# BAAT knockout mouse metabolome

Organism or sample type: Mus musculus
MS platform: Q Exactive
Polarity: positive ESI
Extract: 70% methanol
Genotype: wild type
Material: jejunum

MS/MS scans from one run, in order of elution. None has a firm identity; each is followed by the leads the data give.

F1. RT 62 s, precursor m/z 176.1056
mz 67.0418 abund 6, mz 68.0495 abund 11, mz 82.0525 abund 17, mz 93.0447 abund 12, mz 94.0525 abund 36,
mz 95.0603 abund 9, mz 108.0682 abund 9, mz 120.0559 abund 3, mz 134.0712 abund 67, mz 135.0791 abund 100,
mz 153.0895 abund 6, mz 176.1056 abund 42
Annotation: By mass alone: 134.0712 C7H8N3+, 68.0495 C4H6N+. No confident formula. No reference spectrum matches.

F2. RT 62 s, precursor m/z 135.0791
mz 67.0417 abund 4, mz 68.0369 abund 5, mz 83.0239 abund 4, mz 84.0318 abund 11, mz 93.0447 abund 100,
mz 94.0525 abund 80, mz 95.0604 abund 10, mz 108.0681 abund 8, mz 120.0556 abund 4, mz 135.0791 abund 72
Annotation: By mass alone: 95.0604 C5H7N2+, 93.0447 C5H5N2+. No confident formula. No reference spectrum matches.

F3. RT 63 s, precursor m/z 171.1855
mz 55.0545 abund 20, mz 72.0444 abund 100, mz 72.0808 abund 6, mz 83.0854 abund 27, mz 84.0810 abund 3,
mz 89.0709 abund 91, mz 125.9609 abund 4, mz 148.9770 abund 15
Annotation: Composition C10H23N2+; not identified further. A better scan would help confirm this. Some main peaks are unassigned, so the spectrum may be mixed.
